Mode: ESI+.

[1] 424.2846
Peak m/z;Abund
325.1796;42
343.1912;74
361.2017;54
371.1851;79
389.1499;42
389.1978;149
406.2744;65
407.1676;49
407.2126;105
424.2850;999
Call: Losses from the precursor: H2O to 406.2744. No formula scored well. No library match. Retention 8.1 min.

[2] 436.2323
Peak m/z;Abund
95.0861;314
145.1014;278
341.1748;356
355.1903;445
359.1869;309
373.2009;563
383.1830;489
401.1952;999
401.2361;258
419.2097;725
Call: Ion C23H34NO7+, likely [M+NH4]+ of C23H30O7; structure open. (p = 0.93). Retention 8.3 min.
Peak formulas, by exact mass: 95.0861 = C7H11+ | 341.1748 = C21H25O4+ | 355.1903 = C22H27O4+ | 359.1869 = C21H27O5+ | 373.2009 = C22H29O5+

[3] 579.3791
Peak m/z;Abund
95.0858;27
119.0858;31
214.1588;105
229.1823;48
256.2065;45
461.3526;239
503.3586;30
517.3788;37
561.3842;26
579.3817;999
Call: Low-mass fragments fit 119.0858 C9H11+, 95.0858 C7H11+. No formula scored well. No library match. Retention 8.4 min.

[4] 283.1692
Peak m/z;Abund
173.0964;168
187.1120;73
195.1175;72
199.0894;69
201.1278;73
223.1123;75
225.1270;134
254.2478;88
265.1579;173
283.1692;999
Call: Ion formula C19H23O2+; adduct and structure open. (p = 1.00). Retention 8.9 min.
Peak formulas, by exact mass: 187.1120 = C13H15O+ | 195.1175 = C15H15+ | 201.1278 = C14H17O+ | 223.1123 = C16H15O+ | 225.1270 = C16H17O+ | 283.1692 = precursor

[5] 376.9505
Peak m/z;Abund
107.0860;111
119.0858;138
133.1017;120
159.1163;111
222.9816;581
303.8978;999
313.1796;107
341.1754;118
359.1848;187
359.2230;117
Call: Low-mass fragments fit 133.1017 C10H13+, 119.0858 C9H11+, 107.0860 C8H11+. No formula scored well. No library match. Retention 9.0 min.

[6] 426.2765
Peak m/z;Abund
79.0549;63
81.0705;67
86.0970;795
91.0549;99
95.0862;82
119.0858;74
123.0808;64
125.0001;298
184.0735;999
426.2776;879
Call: Tentative composition C23H41NO4P+. (p = 0.53). Retention 9.3 min.
Peak formulas, by exact mass: 79.0549 = C6H7+ | 81.0705 = C6H9+ | 86.0970 = C5H12N+ | 91.0549 = C7H7+ | 95.0862 = C7H11+ | 119.0858 = C9H11+ | 123.0808 = C8H11O+ | 125.0001 = C2H6O4P+ | 184.0735 = C5H15NO4P+ | 426.2776 = precursor

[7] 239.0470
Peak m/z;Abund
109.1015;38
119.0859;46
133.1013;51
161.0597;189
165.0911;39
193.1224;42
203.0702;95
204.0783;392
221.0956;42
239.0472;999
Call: Tentative composition C12H12ClO3+. (p = 0.67). Retention 9.3 min.
Peak formulas, by exact mass: 119.0859 = C9H11+ | 161.0597 = C10H9O2+ | 203.0702 = C12H11O3+ | 204.0783 = C12H12O3+• | 239.0472 = precursor

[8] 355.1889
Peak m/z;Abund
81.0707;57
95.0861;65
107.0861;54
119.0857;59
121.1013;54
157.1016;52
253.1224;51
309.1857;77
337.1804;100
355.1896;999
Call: Tentative composition C20H28NaO4+. This scan alone may not settle the call. (p = 0.80). Retention 9.5 min.
Peak formulas, by exact mass: 81.0707 = C6H9+ | 95.0861 = C7H11+ | 107.0861 = C8H11+ | 119.0857 = C9H11+ | 121.1013 = C9H13+ | 253.1224 = C17H17O2+ | 355.1896 = precursor

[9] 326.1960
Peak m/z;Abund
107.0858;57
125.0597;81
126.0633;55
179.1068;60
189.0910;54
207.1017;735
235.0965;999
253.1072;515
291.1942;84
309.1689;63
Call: Ion C17H28NO5+, likely [M+NH4]+ of C17H24O5; structure open. (p = 0.84). Retention 9.5 min.
Peak formulas, by exact mass: 107.0858 = C8H11+ | 125.0597 = C7H9O2+ | 179.1068 = C11H15O2+ | 207.1017 = C12H15O3+ | 253.1072 = C13H17O5+

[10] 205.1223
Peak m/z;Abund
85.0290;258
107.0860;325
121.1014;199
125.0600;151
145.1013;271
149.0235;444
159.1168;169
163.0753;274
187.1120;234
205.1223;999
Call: Ion formula C13H17O2+; adduct and structure open. (p = 1.00). Retention 9.8 min.
Peak formulas, by exact mass: 85.0290 = C4H5O2+ | 107.0860 = C8H11+ | 121.1014 = C9H13+ | 125.0600 = C7H9O2+ | 159.1168 = C12H15+ | 163.0753 = C10H11O2+ | 187.1120 = C13H15O+ | 205.1223 = precursor

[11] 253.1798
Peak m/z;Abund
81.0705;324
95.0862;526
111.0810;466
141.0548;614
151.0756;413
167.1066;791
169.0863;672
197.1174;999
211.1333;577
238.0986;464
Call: Ion C15H25O3+, likely [M+H]+ of C15H24O3; structure open. (p = 0.71). Retention 9.9 min.
Peak formulas, by exact mass: 81.0705 = C6H9+ | 95.0862 = C7H11+ | 111.0810 = C7H11O+ | 141.0548 = C7H9O3+ | 151.0756 = C9H11O2+ | 167.1066 = C10H15O2+ | 169.0863 = C9H13O3+ | 197.1174 = C11H17O3+ | 211.1333 = C12H19O3+

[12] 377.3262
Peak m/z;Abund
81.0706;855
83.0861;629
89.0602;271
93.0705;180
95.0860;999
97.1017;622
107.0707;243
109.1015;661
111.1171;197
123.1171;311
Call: Ion C21H45O5+, likely [M+H]+ of C21H44O5; structure open. (p = 0.81). Retention 10.0 min.
Peak formulas, by exact mass: 81.0706 = C6H9+ | 83.0861 = C6H11+ | 93.0705 = C7H9+ | 95.0860 = C7H11+ | 97.1017 = C7H13+ | 107.0707 = C4H11O3+ | 109.1015 = C8H13+ | 111.1171 = C8H15+ | 123.1171 = C9H15+

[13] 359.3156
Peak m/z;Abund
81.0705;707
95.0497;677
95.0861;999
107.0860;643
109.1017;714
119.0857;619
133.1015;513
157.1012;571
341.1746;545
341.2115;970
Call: Tentative composition C21H43O4+. (p = 0.77). Retention 10.0 min.
Peak formulas, by exact mass: 81.0705 = C6H9+ | 95.0497 = C6H7O+ | 95.0861 = C7H11+ | 107.0860 = C8H11+ | 109.1017 = C8H13+ | 119.0857 = C9H11+ | 133.1015 = C10H13+

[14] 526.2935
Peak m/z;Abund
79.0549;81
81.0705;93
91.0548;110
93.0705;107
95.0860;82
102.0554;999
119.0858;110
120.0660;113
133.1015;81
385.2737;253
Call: Tentatively the lipid LPE 22:6 (C27H44NO7P, [M+H]+). (p = 0.54). Retention 10.0 min.
Peak formulas, by exact mass: 79.0549 = C6H7+ | 81.0705 = C6H9+ | 91.0548 = C7H7+ | 93.0705 = C7H9+ | 95.0860 = C7H11+ | 102.0554 = C4H8NO2+ | 119.0858 = C9H11+ | 120.0660 = C4H10NO3+ | 133.1015 = C10H13+ | 385.2737 = C25H37O3+

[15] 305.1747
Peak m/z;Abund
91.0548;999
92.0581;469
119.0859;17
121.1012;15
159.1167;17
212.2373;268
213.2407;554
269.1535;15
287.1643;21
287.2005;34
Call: Tentative composition C18H25O4+. Retention 10.0 min.

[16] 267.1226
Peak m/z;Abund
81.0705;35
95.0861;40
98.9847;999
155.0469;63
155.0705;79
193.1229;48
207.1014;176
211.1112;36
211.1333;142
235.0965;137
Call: Tentative composition C14H19O5+. Much of the strong signal is not assigned to this ion. Retention 10.2 min.

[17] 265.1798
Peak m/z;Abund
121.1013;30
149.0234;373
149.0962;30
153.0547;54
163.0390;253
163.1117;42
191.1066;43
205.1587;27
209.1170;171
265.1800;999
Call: Ion formula C16H25O3+; adduct and structure open. Retention 10.3 min.

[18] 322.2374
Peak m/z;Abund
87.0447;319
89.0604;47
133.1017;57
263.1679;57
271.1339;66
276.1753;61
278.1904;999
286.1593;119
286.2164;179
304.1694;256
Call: Ion C19H32NO3+, likely [M+NH4]+ of C19H28O3; structure open. Retention 10.4 min.

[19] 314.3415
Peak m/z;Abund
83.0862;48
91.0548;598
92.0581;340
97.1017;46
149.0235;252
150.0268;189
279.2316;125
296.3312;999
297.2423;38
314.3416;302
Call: Likely the lipid SPB 20:0;O (C20H43NO, [M+H]+). Retention 10.5 min.

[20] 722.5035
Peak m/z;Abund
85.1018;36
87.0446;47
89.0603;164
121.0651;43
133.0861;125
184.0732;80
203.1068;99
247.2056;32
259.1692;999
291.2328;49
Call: Tentatively CCCCCCCCCc1ccc(OCCOCCOCCOCCOCCOCCOCCOCCOCCOCCOCCO)cc1 or a related isomer (C37H68O12, [M+NH4]+). This scan alone may not settle the call. (p = 0.51). Retention 10.6 min.
Peak formulas, by exact mass: 87.0446 = C4H7O2+ | 89.0603 = C4H9O2+ | 121.0651 = C8H9O+ | 133.0861 = C6H13O3+ | 203.1068 = C13H15O2+ | 259.1692 = C17H23O2+ | 291.2328 = C19H31O2+
Chance of each structure for C37H68O12 [M+NH4]+: CCCCCCCCCc1ccc(OCCOCCOCCOCCOCCOCCOCCOCCOCCOCCOCCO)cc1: 0.30 | CCCCCCC(C)(C)c1ccc(OCCOCCOCCOCCOCCOCCOCCOCCOCCOCCOCCO)cc1: 0.09 | CCC(C)CCC(CC)c1ccc(OCCOCCOCCOCCOCCOCCOCCOCCOCCOCCOCCO)cc1: 0.05 | none of these: 0.56

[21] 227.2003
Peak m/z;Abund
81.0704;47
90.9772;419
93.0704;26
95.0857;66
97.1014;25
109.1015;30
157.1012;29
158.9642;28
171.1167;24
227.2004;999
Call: Tentative composition C14H27O2+. Retention 10.6 min.

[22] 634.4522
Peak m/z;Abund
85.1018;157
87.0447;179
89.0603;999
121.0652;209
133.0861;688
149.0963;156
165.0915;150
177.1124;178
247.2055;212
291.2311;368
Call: Tentatively Nonoxynol-9, CCCCCCCCCc1ccc(OCCOCCOCCOCCOCCOCCOCCOCCOCCO)cc1 (C33H60O10, [M+NH4]+). (p = 0.52). Retention 10.7 min.
Peak formulas, by exact mass: 85.1018 = C6H13+ | 87.0447 = C4H7O2+ | 89.0603 = C4H9O2+ | 121.0652 = C8H9O+ | 133.0861 = C6H13O3+ | 149.0963 = C10H13O+ | 165.0915 = C10H13O2+ | 177.1124 = C8H17O4+ | 247.2055 = C17H27O+
Chance of each structure for C33H60O10 [M+NH4]+: Nonoxynol-9, CCCCCCCCCc1ccc(OCCOCCOCCOCCOCCOCCOCCOCCOCCO)cc1: 0.52 | CCCCCCC(C)(C)c1ccc(OCCOCCOCCOCCOCCOCCOCCOCCOCCO)cc1: 0.08 | CCC(C)CC(C)(CC)c1ccc(OCCOCCOCCOCCOCCOCCOCCOCCOCCO)cc1: 0.06 | CCC(C)CCC(CC)c1ccc(OCCOCCOCCOCCOCCOCCOCCOCCOCCO)cc1: 0.06 | none of these: 0.28

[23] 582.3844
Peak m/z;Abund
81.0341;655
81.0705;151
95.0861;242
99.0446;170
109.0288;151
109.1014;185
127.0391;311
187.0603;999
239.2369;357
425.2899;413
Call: Tentatively CCCCCCCCCCCCCCCC(=O)OC1C(O)C(COC(C)=O)OC(OCC(O)C(O)CO)C1O or a related isomer (C28H52O11, [M+NH4]+). Likely class: Saccharolipids. (p = 0.51). Retention 10.7 min.
Peak formulas, by exact mass: 81.0341 = C5H5O+ | 81.0705 = C6H9+ | 95.0861 = C7H11+ | 99.0446 = C5H7O2+ | 109.0288 = C6H5O2+ | 109.1014 = C8H13+ | 127.0391 = C6H7O3+ | 187.0603 = C8H11O5+ | 239.2369 = C16H31O+

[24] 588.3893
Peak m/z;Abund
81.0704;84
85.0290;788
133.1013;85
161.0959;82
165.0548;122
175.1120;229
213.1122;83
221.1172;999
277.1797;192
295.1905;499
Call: Tentative formulas, best first: C34H54NO7+ (score 0.85, explains 80%). Assuming C34H54NO7+: peaks explained: 295.1905 C17H27O4+, 277.1797 C17H25O3+, 221.1172 C13H17O3+, 213.1122 C11H17O4+, 175.1120 C12H15O+, 165.0548 C9H9O3+, 161.0959 C11H13O+, 133.1013 C10H13+, 85.0290 C4H5O2+, 81.0704 C6H9+. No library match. Retention 11.1 min.

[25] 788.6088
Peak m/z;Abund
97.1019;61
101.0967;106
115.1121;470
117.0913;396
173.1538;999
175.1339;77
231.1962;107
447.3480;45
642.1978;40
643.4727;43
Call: Ion C40H86NO13+, likely [M+NH4]+ of C40H82O13; structure open. Likely class: Organooxygen compounds. (p = 0.88). Retention 11.2 min.
Peak formulas, by exact mass: 97.1019 = C7H13+ | 101.0967 = C6H13O+ | 115.1121 = C7H15O+ | 117.0913 = C6H13O2+ | 173.1538 = C10H21O2+ | 175.1339 = C9H19O3+ | 231.1962 = C13H27O3+
Chance of each structure for C40H82O13 [M+NH4]+: CCCCOCC(C)OCC(C)OCC(C)OCC(C)OCC(C)OCC(C)OCC(C)OCC(C)OCC(C)OCC(C)OCC(C)OCC(C)O: 0.49 | CCCCOC(C)COC(C)COC(C)COC(C)COC(C)COC(C)COC(C)COC(C)COC(C)COC(C)COC(C)COC(C)CO: 0.15 | none of these: 0.36

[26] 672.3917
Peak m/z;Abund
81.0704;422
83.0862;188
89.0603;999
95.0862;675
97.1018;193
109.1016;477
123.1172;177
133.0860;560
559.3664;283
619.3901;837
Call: Low-mass fragments fit 133.0860 C6H13O3+, 123.1172 C9H15+, 109.1016 C8H13+, 97.1018 C7H13+, 95.0862 C7H11+, 89.0603 C4H9O2+, 83.0862 C6H11+, 81.0704 C6H9+. Commonly read as 133.0860 (polyethylene glycol unit), 89.0603 (polyethylene glycol unit), though other structures fit. No formula scored well. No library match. Retention 11.3 min.

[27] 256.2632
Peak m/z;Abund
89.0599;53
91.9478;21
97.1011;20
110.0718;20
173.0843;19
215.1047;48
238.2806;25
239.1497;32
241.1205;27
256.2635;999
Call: Tentative composition C16H34NO+. Retention 11.3 min.

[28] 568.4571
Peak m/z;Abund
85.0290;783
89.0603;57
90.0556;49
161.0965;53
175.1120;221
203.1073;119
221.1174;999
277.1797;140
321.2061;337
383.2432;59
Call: Ion C33H62NO6+, likely [M+NH4]+ of C33H58O6; structure open. (p = 0.86). Retention 12.1 min.
Peak formulas, by exact mass: 85.0290 = C4H5O2+ | 161.0965 = C11H13O+ | 175.1120 = C12H15O+ | 203.1073 = C13H15O2+ | 221.1174 = C13H17O3+ | 277.1797 = C17H25O3+ | 383.2432 = C21H35O6+

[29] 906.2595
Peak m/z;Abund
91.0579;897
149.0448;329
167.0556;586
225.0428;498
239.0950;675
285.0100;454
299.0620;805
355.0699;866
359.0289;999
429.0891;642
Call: Likely siloxane background ion. (p = 0.95). Retention 12.7 min.

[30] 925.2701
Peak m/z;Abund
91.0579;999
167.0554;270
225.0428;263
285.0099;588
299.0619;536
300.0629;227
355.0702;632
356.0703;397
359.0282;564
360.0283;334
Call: Likely siloxane background ion. (p = 0.95). Retention 12.8 min.

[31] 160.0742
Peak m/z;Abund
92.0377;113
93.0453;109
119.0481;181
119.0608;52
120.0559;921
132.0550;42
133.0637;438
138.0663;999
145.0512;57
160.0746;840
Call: Losses from the precursor: HCN to 133.0637. Low-mass fragments fit 145.0512 C7H5N4+, 120.0559 C6H6N3+, 119.0608 C7H7N2+, 93.0453 C5H5N2+. No formula scored well. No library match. Retention 12.9 min.

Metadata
Source given for the study: environmental samples
Acquired on: Q Exactive
Preparation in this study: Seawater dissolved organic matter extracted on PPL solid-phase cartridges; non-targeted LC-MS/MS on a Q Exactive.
Extract: PPL solid-phase extraction
Setting: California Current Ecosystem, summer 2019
Material: seawater dissolved organic matter, PPL extract
Project: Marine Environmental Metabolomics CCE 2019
